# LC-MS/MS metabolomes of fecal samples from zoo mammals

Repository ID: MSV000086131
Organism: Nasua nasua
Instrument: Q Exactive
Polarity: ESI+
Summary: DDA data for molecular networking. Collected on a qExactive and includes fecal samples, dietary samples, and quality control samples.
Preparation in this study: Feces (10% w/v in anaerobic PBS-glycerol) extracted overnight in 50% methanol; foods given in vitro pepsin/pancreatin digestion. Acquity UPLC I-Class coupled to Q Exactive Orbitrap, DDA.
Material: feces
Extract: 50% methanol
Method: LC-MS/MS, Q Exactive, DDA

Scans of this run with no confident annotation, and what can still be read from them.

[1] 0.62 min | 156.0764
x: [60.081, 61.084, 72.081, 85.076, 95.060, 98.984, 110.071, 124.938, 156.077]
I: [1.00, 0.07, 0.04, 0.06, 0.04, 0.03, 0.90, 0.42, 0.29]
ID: [M+H]+ of C6H9N3O2; best candidate, uncertain: histidine, NC(Cc1c[nH]cn1)C(=O)O. Estimated probability 0.68.
Annotated peaks: 60.081 = C3H10N+ loss of C3N2O2; 85.076 = C4H9N2+ loss of C2HNO2; 95.060 = C5H7N2+ loss of CH3NO2; 110.071 = C5H8N3+ loss of CH2O2; 156.077 = precursor
Structure candidates for C6H9N3O2 [M+H]+, most likely first: histidine, NC(Cc1c[nH]cn1)C(=O)O (0.68); NC(Cc1cn2n1C2)C(=O)O (0.04); other (0.28)

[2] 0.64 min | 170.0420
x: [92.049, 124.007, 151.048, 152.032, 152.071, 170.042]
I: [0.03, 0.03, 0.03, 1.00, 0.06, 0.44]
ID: [M+Na]+ of C5H9NO4, probably glutamic acid, NC(CCC(=O)O)C(=O)O. Estimated probability 0.89.
Annotated peaks: 152.032 = C5H7NNaO3+ loss of H2O; 170.042 = precursor
Structure candidates for C5H9NO4 [M+Na]+, most likely first: glutamic acid, NC(CCC(=O)O)C(=O)O (0.89); other (0.11)

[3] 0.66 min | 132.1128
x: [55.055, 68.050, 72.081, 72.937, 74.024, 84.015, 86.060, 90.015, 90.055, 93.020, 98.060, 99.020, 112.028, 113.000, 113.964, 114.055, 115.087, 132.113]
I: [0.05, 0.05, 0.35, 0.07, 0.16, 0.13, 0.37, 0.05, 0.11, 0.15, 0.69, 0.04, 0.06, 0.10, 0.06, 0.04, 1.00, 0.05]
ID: [M+H]+ of C5H13N3O; best candidate, uncertain: N-carbamoylputrescine, NCCCCNC(N)=O. Estimated probability 0.50.
Annotated peaks: 55.055 = C4H7+ loss of CH7N3O; 68.050 = C4H6N+ loss of CH8N2O; 72.081 = C4H10N+ loss of CH4N2O; 86.060 = C4H8NO+ loss of CH6N2; 115.087 = C5H11N2O+ loss of NH3; 132.113 = precursor
Structure candidates for C5H13N3O [M+H]+, most likely first: N-carbamoylputrescine, NCCCCNC(N)=O (0.50); other (0.50)
